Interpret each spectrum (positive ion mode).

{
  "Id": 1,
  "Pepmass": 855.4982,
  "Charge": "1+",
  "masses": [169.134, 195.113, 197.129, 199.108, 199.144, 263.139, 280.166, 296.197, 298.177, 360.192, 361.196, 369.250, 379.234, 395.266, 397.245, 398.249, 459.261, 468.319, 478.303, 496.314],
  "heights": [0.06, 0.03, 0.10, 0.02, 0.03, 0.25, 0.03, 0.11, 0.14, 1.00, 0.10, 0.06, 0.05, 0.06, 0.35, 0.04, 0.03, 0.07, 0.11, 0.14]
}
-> [M+H]+ of C43H66N8O10; a weak lead is CC(C)C(NC(=O)C(NC(=O)C1CCCN1C(=O)C(N)C(C)O)C(C)C)C(=O)NC(C(=O)N1CCCC1C(=O)N1CCCC1C(=O)NC(Cc1ccccc1)C(=O)O)C(C)C or something close to it. Likely class: Polypeptides. RT = 3.7 min.
Assigned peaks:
  397.245 C19H33N4O5+
  379.234 C19H31N4O4+
  369.250 C18H33N4O4+
  360.192 C19H26N3O4+
  298.177 C14H24N3O4+
  296.197 C15H26N3O3+
  263.139 C14H19N2O3+
  197.129 C10H17N2O2+
  169.134 C9H17N2O+
Possible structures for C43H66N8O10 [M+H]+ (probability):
  CC(C)C(NC(=O)C(NC(=O)C1CCCN1C(=O)C(N)C(C)O)C(C)C)C(=O)NC(C(=O)N1CCCC1C(=O)N1CCCC1C(=O)NC(Cc1ccccc1)C(=O)O)C(C)C 0.63
  other 0.37

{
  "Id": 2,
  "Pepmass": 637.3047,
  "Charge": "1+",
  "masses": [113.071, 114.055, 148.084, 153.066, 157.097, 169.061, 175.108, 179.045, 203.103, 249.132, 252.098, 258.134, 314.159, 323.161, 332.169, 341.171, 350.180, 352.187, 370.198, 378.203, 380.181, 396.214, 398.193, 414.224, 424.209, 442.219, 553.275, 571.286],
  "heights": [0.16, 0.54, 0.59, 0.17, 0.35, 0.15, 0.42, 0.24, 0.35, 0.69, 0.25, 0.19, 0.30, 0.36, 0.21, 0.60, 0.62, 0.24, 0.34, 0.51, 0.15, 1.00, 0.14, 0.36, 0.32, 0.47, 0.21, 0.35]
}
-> By mass alone: 169.061 C7H9N2O3+, 157.097 C7H13N2O2+, 153.066 C7H9N2O2+, 114.055 C5H8NO2+, 113.071 C5H9N2O+. Formula candidates: C25H45N6O13+ (score 0.10, explains 100%); C31H43F2N4O8+ (score 0.08, explains 100%). RT = 3.8 min

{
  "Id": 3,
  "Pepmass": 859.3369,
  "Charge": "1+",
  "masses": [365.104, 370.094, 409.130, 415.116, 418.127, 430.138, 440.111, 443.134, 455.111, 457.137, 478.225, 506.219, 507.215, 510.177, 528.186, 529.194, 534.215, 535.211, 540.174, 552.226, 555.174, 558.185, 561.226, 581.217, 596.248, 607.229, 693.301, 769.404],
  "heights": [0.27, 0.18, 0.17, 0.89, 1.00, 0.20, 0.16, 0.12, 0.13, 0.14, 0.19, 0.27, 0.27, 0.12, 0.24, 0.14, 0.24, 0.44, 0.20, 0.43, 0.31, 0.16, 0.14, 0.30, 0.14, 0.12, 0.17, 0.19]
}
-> Not annotated. RT = 3.9 min

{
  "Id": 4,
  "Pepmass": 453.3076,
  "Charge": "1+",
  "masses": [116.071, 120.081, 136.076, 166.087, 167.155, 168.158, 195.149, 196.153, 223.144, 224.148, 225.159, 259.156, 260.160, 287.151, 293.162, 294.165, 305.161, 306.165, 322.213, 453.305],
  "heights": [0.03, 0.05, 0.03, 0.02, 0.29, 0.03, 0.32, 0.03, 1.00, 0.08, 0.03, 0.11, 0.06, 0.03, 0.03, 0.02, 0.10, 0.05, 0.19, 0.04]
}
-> Ion formula probably C23H41N4O5+. RT = 3.5 min.
Assigned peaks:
  453.305 precursor
  322.213 C17H28N3O3+ (loss of C6H13NO2)
  223.144 C12H19N2O2+
  195.149 C11H19N2O+
  167.155 C10H19N2+

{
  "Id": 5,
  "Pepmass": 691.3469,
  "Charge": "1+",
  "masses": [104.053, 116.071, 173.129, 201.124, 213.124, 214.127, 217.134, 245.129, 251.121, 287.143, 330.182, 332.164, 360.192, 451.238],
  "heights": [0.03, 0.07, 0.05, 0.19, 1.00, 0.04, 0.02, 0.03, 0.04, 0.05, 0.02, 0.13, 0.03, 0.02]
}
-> Ion formula probably C33H51N6O8S+. A better scan would help confirm this. RT = 3.6 min.
Assigned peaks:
  213.124 C10H17N2O3+
  201.124 C9H17N2O3+
  173.129 C8H17N2O2+
  116.071 C5H10NO2+

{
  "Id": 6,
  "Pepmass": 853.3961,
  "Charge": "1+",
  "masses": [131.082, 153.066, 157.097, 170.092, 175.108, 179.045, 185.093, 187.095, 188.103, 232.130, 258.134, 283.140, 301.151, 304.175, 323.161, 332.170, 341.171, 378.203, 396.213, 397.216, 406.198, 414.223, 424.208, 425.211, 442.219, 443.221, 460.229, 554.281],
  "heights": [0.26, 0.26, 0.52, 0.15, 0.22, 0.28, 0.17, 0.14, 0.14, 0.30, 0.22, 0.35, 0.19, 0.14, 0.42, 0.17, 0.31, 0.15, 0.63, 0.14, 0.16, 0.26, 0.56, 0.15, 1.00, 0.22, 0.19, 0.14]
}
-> By mass alone: 170.092 C7H12N3O2+, 157.097 C7H13N2O2+, 153.066 C7H9N2O2+, 131.082 C5H11N2O2+. RT = 4.2 min

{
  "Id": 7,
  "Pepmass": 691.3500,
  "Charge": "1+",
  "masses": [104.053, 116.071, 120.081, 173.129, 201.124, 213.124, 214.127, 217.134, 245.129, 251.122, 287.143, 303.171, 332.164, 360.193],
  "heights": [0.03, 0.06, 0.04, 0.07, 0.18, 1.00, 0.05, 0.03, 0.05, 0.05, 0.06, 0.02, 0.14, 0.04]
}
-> Ion formula probably C33H51N6O8S+. Likely class: Polypeptides. RT = 3.5 min.
Assigned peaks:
  360.193 C19H26N3O4+
  251.122 C13H19N2OS+
  245.129 C14H17N2O2+
  213.124 C10H17N2O3+
  201.124 C9H17N2O3+
  173.129 C8H17N2O2+
  116.071 C5H10NO2+

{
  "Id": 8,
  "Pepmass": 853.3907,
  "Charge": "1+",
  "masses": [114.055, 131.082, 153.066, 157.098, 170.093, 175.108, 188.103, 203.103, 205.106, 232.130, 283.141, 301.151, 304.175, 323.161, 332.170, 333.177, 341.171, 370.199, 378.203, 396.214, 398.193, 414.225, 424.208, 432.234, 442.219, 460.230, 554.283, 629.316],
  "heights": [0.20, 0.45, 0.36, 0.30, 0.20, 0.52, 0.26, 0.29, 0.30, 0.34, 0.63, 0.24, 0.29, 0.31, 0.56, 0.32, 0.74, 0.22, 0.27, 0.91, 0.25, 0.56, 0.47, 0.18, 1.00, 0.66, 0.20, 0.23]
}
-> Ion formula probably C32H57N10O17+. RT = 4.0 min.
Assigned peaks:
  554.283 C25H40N5O9+
  460.230 C20H34N3O9+
  432.234 C19H34N3O8+
  424.208 C20H30N3O7+
  378.203 C19H28N3O5+
  341.171 C16H25N2O6+
  333.177 C13H25N4O6+
  332.170 C13H24N4O6+•
  323.161 C16H23N2O5+
  301.151 C12H21N4O5+
  283.141 C12H19N4O4+
  232.130 C9H18N3O4+
  203.103 C8H15N2O4+
  188.103 C7H14N3O3+
  175.108 C7H15N2O3+
  170.093 C7H12N3O2+
  157.098 C7H13N2O2+
  153.066 C7H9N2O2+
  131.082 C5H11N2O2+
  114.055 C5H8NO2+
Possible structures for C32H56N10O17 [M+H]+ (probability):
  Gramibactin B, CCCCCCCC(=O)NC(C(=O)NC(C(=O)NC(C(=O)NC(CCC[N+]([O-])=NO)C(=O)NCC(=O)NC(CCC[N+]([O-])=NO)C(=O)O)C(C)O)C(C)O)C(O)C(=O)O 0.16
  other 0.84

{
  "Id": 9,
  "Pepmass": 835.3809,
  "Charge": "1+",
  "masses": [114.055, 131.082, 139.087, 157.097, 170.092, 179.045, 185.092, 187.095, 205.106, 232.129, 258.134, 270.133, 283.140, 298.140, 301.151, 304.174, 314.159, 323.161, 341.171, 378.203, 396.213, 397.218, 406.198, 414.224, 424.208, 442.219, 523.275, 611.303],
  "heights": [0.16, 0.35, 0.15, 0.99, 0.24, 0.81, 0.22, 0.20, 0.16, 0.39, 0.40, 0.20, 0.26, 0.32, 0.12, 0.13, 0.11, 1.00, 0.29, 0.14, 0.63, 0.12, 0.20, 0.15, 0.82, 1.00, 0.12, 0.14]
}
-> By mass alone: 170.092 C7H12N3O2+, 157.097 C7H13N2O2+, 139.087 C7H11N2O+, 131.082 C5H11N2O2+, 114.055 C5H8NO2+. RT = 4.2 min

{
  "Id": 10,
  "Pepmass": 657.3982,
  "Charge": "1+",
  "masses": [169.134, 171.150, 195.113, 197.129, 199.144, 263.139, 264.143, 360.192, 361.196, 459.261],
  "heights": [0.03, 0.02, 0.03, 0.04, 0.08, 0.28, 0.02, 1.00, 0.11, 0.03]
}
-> Likely CC(C)C(N)C(=O)NC(C(=O)NC(C(=O)N1CCCC1C(=O)N1CCCC1C(=O)NC(Cc1ccccc1)C(=O)O)C(C)C)C(C)C or a close isomer (C34H52N6O7, [M+H]+). Likely class: Polypeptides. RT = 3.6 min.
Assigned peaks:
  360.192 C19H26N3O4+
  263.139 C14H19N2O3+
  199.144 C10H19N2O2+
Possible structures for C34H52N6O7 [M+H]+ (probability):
  CC(C)C(N)C(=O)NC(C(=O)NC(C(=O)N1CCCC1C(=O)N1CCCC1C(=O)NC(Cc1ccccc1)C(=O)O)C(C)C)C(C)C 0.72
  other 0.28

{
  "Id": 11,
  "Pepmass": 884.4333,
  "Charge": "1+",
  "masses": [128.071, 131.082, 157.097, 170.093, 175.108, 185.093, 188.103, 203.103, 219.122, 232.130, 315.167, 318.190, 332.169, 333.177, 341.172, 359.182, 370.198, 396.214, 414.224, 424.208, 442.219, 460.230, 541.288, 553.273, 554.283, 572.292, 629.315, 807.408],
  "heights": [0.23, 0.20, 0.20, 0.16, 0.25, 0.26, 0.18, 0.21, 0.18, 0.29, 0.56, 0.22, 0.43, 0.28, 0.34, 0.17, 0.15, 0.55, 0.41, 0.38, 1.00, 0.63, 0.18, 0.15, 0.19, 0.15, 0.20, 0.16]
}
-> By mass alone: 170.093 C7H12N3O2+, 157.097 C7H13N2O2+, 131.082 C5H11N2O2+, 128.071 C6H10NO2+. RT = 4.2 min

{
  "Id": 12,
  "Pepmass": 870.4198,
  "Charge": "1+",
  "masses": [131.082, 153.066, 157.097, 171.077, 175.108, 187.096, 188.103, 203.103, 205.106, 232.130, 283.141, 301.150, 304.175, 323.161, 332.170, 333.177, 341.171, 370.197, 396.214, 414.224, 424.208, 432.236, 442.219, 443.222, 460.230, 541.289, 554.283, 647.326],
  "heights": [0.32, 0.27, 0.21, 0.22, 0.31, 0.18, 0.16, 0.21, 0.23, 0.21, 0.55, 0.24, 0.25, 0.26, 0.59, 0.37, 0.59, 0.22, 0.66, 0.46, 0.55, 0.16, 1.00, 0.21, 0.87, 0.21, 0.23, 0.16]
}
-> By mass alone: 171.077 C7H11N2O3+, 157.097 C7H13N2O2+, 153.066 C7H9N2O2+, 131.082 C5H11N2O2+. RT = 4.0 min

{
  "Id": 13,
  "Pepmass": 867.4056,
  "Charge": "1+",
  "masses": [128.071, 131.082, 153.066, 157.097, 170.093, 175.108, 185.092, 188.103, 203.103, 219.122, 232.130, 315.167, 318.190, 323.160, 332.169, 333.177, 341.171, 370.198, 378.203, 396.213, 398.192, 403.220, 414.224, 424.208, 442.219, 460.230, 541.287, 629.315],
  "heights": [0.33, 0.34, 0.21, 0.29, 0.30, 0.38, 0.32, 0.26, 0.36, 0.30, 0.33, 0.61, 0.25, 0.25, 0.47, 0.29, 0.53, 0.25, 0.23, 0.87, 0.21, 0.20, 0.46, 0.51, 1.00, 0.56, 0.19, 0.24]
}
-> Ion formula probably C33H59N10O17+. RT = 4.2 min.
Assigned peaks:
  442.219 C20H32N3O8+
  424.208 C20H30N3O7+
  414.224 C19H32N3O7+
  398.192 C18H28N3O7+
  396.213 C19H30N3O6+
  378.203 C19H28N3O5+
  341.171 C16H25N2O6+
  333.177 C13H25N4O6+
  332.169 C13H24N4O6+•
  323.160 C16H23N2O5+
  315.167 C13H23N4O5+
  232.130 C9H18N3O4+
  203.103 C8H15N2O4+
  188.103 C7H14N3O3+
  185.092 C8H13N2O3+
  175.108 C7H15N2O3+
  170.093 C7H12N3O2+
  157.097 C7H13N2O2+
  153.066 C7H9N2O2+
  131.082 C5H11N2O2+
  128.071 C6H10NO2+

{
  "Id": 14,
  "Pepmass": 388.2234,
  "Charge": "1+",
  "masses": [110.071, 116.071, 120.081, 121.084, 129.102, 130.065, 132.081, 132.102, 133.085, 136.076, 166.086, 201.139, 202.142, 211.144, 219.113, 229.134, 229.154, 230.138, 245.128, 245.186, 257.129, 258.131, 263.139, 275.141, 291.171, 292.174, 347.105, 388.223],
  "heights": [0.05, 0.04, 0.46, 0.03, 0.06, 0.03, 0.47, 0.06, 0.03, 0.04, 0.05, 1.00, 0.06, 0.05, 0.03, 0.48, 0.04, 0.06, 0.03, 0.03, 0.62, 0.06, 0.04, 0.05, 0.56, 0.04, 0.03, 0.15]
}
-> Ion C21H30N3O4+, likely [M+H]+ of C21H29N3O4; structure open. Likely class: Carboxylic acids and derivatives. RT = 3.5 min.
Assigned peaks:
  388.223 precursor
  291.171 C16H23N2O3+ (loss of C5H7NO)
  257.129 C15H17N2O2+ (loss of C6H13NO2)
  229.134 C14H17N2O+ (loss of C7H13NO3)
  211.144 C11H19N2O2+ (loss of C10H11NO2)
  201.139 C13H17N2+ (loss of C8H13NO4)
  166.086 C9H12NO2+
  136.076 C8H10NO+
  132.102 C6H14NO2+
  132.081 C9H10N+
  116.071 C5H10NO2+
  110.071 C5H8N3+

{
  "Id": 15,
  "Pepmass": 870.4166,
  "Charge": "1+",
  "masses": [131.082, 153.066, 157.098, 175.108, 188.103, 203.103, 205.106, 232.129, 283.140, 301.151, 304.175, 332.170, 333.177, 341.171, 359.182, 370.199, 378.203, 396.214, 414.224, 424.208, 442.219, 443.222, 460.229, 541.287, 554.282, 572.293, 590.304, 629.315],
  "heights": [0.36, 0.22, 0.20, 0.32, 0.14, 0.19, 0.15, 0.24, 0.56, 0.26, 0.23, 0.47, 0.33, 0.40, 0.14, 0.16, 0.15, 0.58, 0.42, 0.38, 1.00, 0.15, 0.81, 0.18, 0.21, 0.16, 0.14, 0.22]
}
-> By mass alone: 157.098 C7H13N2O2+, 153.066 C7H9N2O2+, 131.082 C5H11N2O2+. RT = 3.9 min

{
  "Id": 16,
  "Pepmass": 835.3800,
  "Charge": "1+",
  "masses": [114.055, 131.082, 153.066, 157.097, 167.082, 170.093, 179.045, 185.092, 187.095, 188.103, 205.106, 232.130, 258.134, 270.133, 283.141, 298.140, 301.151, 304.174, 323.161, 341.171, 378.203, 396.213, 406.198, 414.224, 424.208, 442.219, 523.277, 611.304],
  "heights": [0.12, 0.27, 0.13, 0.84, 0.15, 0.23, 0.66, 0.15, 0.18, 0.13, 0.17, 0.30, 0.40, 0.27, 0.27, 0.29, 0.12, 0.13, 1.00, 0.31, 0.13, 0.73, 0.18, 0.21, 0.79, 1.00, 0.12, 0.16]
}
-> By mass alone: 170.093 C7H12N3O2+, 167.082 C8H11N2O2+, 157.097 C7H13N2O2+, 153.066 C7H9N2O2+, 131.082 C5H11N2O2+, 114.055 C5H8NO2+. RT = 4.1 min

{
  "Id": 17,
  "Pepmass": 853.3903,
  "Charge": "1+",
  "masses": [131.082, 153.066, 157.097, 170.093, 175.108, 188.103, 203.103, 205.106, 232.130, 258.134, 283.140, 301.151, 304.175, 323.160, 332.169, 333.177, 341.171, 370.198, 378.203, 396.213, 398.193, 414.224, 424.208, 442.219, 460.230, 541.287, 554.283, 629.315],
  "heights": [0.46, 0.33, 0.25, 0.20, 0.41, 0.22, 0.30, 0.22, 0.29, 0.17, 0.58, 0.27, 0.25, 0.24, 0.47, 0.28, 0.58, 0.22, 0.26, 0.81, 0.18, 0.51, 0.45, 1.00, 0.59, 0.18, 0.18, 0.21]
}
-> Ion formula probably C32H57N10O17+. RT = 3.9 min.
Assigned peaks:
  442.219 C20H32N3O8+
  424.208 C20H30N3O7+
  414.224 C19H32N3O7+
  396.213 C19H30N3O6+
  378.203 C19H28N3O5+
  341.171 C16H25N2O6+
  333.177 C13H25N4O6+
  332.169 C13H24N4O6+•
  323.160 C16H23N2O5+
  301.151 C12H21N4O5+
  283.140 C12H19N4O4+
  258.134 C12H20NO5+
  232.130 C9H18N3O4+
  203.103 C8H15N2O4+
  188.103 C7H14N3O3+
  175.108 C7H15N2O3+
  170.093 C7H12N3O2+
  157.097 C7H13N2O2+
  153.066 C7H9N2O2+
  131.082 C5H11N2O2+
Possible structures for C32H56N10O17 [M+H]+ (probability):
  Gramibactin B, CCCCCCCC(=O)NC(C(=O)NC(C(=O)NC(C(=O)NC(CCC[N+]([O-])=NO)C(=O)NCC(=O)NC(CCC[N+]([O-])=NO)C(=O)O)C(C)O)C(C)O)C(O)C(=O)O 0.16
  other 0.84

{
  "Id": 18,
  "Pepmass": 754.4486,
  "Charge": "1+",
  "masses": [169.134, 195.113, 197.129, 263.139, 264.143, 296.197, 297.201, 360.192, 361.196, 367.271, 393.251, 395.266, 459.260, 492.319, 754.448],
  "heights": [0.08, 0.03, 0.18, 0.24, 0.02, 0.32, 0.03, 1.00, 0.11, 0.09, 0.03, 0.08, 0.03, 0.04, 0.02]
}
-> Ion C39H60N7O8+, likely [M+H]+ of C39H59N7O8; structure open. Likely class: Polypeptides. RT = 3.8 min.
Assigned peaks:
  754.448 precursor
  395.266 C20H35N4O4+
  367.271 C19H35N4O3+
  360.192 C19H26N3O4+
  296.197 C15H26N3O3+
  263.139 C14H19N2O3+
  197.129 C10H17N2O2+
  169.134 C9H17N2O+
Possible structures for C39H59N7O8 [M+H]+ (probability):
  CC(C)C(N)C(=O)N1CCCC1C(=O)NC(C(=O)NC(C(=O)N1CCCC1C(=O)N1CCCC1C(=O)NC(Cc1ccccc1)C(=O)O)C(C)C)C(C)C (in silico) 0.12
  other 0.88

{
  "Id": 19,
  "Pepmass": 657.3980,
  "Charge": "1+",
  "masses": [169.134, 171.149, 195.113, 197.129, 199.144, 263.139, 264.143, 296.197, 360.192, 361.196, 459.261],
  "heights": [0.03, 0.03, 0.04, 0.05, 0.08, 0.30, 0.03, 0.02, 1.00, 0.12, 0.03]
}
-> Likely CC(C)C(N)C(=O)NC(C(=O)NC(C(=O)N1CCCC1C(=O)N1CCCC1C(=O)NC(Cc1ccccc1)C(=O)O)C(C)C)C(C)C or a close isomer (C34H52N6O7, [M+H]+). Likely class: Polypeptides. RT = 3.7 min.
Assigned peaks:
  360.192 C19H26N3O4+
  263.139 C14H19N2O3+
  199.144 C10H19N2O2+
  197.129 C10H17N2O2+
Possible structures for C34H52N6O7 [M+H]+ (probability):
  CC(C)C(N)C(=O)NC(C(=O)NC(C(=O)N1CCCC1C(=O)N1CCCC1C(=O)NC(Cc1ccccc1)C(=O)O)C(C)C)C(C)C 0.72
  other 0.28

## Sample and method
Species: Paraburkholderia sp. GV072
Instrument: Q Exactive
Preparation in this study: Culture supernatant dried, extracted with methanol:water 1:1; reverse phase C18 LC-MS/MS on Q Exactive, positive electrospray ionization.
Extract: methanol-water (1:1)
Material: culture supernatant
Strain: Paraburkholderia sp. GV072
Method: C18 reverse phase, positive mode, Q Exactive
Medium: R2A
Project: Populus trees 153 microbial isolates
Accession: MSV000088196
